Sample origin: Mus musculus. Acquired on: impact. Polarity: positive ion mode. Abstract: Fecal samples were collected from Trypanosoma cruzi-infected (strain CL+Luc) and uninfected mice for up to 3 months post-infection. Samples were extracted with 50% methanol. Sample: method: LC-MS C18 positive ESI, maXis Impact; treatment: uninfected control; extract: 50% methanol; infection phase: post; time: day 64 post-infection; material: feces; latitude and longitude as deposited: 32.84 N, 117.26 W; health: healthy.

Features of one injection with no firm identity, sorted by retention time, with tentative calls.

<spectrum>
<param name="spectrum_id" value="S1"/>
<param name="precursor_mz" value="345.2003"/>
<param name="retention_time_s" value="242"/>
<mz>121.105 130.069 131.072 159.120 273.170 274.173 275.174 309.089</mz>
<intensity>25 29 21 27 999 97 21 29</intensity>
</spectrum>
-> Tentative formulas, best first: C20H29N2OS+, score 0.08. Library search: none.

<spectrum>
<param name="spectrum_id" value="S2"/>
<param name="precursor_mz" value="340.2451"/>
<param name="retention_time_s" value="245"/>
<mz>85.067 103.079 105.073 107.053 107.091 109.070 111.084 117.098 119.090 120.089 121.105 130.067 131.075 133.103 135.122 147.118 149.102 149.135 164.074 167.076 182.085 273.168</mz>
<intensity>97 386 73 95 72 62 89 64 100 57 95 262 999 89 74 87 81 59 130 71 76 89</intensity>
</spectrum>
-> No formula scored well. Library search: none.

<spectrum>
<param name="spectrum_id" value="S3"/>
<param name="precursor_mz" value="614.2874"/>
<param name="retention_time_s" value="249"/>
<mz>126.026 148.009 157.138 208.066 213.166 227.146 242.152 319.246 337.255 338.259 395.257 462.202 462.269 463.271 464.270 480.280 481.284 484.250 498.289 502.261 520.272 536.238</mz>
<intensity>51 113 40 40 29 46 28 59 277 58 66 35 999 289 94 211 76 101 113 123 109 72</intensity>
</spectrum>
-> Ion C26H49N2O10S2+, likely [M+NH4]+ of C26H45NO10S2; structure open. What was isolated is the M+1 isotope of that ion.

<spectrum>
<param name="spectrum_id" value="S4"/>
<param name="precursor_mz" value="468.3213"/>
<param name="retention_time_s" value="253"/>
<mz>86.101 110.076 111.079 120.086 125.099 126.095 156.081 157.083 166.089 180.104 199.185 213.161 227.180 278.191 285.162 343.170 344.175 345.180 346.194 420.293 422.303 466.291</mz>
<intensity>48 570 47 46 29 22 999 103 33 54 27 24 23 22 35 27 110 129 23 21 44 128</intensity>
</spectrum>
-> Tentative composition C28H42N3O3+. A better scan would help confirm this.

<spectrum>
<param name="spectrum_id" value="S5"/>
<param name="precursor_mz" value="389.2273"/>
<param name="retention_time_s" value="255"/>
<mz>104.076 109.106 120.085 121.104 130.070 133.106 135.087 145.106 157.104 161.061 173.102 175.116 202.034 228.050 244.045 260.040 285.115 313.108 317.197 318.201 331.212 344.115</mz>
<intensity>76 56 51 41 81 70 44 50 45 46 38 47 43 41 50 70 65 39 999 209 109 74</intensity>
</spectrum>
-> Tentative formulas, best first: C22H33N2O2S+, score 0.10. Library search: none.

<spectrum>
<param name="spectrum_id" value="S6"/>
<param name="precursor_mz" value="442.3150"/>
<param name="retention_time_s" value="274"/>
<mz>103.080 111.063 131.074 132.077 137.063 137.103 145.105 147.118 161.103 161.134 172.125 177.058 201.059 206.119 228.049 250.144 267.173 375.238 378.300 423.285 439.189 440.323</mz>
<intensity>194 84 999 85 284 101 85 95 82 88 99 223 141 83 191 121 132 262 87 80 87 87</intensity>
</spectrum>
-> No formula scored well. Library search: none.

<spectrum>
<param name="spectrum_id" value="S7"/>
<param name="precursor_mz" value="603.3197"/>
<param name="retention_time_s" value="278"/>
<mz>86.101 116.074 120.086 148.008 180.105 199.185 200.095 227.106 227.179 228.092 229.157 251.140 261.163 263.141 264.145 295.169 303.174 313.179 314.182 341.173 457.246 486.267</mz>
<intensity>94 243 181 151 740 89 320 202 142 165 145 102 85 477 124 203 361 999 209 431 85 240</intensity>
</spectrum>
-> Ion C34H43N4O6+, likely [M+H]+ of C34H42N4O6; structure open. A better scan would help confirm this.
Annotated peaks: 229.157: C11H21N2O3+; 251.140: C13H19N2O3+; 263.141: C14H19N2O3+; 313.179: C15H25N2O5+; 341.173: C16H25N2O6+

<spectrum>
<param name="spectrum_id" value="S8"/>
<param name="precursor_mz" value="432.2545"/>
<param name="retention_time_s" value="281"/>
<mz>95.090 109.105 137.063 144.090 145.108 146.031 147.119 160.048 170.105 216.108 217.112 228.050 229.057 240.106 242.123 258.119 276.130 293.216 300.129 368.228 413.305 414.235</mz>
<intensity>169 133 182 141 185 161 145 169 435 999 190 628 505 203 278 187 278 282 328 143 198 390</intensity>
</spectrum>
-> Tentative formulas, best first: C20H38N3O5S+, score 0.36. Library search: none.

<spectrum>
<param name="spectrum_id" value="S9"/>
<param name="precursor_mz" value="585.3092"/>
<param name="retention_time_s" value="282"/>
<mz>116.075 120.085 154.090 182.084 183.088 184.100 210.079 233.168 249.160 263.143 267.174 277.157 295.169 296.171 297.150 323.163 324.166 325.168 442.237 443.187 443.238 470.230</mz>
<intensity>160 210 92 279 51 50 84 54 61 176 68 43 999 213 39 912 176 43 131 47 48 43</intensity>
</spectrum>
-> Tentative composition C34H41N4O5+. Another ion of the same compound would help confirm this.
Annotated peaks: 210.079: C10H12NO4+; 233.168: C14H21N2O+; 249.160: C14H21N2O2+; 277.157: C15H21N2O3+; 323.163: C16H23N2O5+; 443.187: C28H27O5+

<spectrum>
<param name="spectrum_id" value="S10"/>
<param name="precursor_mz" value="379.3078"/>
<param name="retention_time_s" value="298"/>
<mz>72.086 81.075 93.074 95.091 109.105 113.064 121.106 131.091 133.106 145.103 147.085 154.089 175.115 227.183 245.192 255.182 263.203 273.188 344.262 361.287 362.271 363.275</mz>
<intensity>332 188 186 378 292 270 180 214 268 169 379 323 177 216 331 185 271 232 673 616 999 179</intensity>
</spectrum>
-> No formula scored well. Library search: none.

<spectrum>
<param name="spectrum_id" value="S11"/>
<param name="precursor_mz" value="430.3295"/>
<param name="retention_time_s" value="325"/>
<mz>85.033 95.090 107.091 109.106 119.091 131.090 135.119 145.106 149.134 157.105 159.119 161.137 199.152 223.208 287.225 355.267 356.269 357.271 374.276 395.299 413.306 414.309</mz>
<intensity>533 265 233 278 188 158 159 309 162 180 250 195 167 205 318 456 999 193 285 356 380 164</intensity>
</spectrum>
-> No formula scored well. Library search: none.

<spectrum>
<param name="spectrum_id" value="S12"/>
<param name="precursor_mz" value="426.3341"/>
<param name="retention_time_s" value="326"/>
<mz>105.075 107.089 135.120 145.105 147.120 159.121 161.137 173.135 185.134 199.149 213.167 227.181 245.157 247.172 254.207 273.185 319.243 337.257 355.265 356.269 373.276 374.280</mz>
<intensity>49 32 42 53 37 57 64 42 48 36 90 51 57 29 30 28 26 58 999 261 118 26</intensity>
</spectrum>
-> Tentative formulas, best first: C23H44N3O4+, score 0.15. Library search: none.

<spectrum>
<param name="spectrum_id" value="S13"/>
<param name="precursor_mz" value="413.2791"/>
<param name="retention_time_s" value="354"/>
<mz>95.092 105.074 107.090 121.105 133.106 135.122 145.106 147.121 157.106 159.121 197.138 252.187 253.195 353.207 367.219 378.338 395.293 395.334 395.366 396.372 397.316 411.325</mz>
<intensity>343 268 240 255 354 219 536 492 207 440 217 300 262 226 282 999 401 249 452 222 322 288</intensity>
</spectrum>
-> No formula scored well. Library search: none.

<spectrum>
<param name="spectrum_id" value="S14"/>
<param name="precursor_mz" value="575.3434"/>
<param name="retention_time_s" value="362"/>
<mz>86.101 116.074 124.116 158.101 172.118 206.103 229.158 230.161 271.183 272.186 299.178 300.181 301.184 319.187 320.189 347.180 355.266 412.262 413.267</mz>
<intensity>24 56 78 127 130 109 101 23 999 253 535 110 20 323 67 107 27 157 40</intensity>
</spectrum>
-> No formula scored well. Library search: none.

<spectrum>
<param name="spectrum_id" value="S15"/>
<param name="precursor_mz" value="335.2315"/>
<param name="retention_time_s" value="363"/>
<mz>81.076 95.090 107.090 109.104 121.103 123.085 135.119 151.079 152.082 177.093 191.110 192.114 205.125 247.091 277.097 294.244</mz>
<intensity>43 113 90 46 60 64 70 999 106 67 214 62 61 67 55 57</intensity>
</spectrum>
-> No formula scored well. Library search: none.
